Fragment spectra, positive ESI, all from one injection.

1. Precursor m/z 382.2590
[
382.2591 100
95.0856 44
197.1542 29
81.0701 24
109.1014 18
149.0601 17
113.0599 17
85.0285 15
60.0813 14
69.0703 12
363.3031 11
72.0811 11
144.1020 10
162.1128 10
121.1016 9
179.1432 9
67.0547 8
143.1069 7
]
Ion formula probably C21H36NO5+. RT = 4.3 min.
Ranked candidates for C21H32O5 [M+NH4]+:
- 0.14 COC(=O)C1(C)CCCC2(C)C3CC4OOC3(C=C4C(C)(C)O)CCC12
- 0.06 C=C1CCC2C(C)(CO)C(O)CCC2(C)C1CC=C1C(=O)OCC1OC
- 0.80 none of these
Annotated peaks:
- m/z 60.0813 C3H10N+
- m/z 67.0547 C5H7+
- m/z 69.0703 C5H9+
- m/z 72.0811 C4H10N+
- m/z 81.0701 C6H9+
- m/z 85.0285 C4H5O2+
- m/z 95.0856 C7H11+
- m/z 109.1014 C8H13+
- m/z 113.0599 C6H9O2+
- m/z 121.1016 C9H13+
- m/z 143.1069 C8H15O2+
- m/z 144.1020 C7H14NO2+
- m/z 149.0601 C9H9O2+
- m/z 162.1128 C7H16NO3+
- m/z 179.1432 C12H19O+
- m/z 197.1542 C12H21O2+
- m/z 382.2591 precursor

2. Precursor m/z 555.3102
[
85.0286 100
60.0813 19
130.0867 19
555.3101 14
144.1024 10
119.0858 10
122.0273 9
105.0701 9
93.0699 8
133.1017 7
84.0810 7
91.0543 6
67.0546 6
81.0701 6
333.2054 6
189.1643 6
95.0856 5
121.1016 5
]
Candidate ion formulas, none certain: C28H47N2O7S+ (score 0.53, explains 97%). Assuming C28H47N2O7S+: fragment formulas: 333.2054 C20H29O4+, 189.1643 C14H21+, 144.1024 C7H14NO2+, 133.1017 C10H13+, 130.0867 C6H12NO2+, 122.0273 C3H8NO2S+, 121.1016 C9H13+, 119.0858 C9H11+, 105.0701 C8H9+, 95.0856 C7H11+, 93.0699 C7H9+, 91.0543 C7H7+, 85.0286 C4H5O2+, 84.0810 C5H10N+, 81.0701 C6H9+, 67.0546 C5H7+, 60.0813 C3H10N+. RT = 4.3 min

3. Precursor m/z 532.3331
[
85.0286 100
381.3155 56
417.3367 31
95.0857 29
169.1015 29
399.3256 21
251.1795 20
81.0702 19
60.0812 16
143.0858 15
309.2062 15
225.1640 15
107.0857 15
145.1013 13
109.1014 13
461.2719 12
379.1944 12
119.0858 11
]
By mass alone: 169.1015 C13H13+, 145.1013 C11H13+, 143.0858 C11H11+, 119.0858 C9H11+, 109.1014 C8H13+, 107.0857 C8H11+, 95.0857 C7H11+, 85.0286 C4H5O2+, 81.0702 C6H9+, 60.0812 C3H10N+. Often a marker: 85.0286 (the acylcarnitine marker); isomers are possible. RT = 4.3 min

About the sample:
Species: Homo sapiens
MS platform: Q Exactive
Study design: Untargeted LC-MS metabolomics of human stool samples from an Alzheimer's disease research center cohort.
Sample metadata: material: stool
Data set: U19 Stanford ADRC Samples
MassIVE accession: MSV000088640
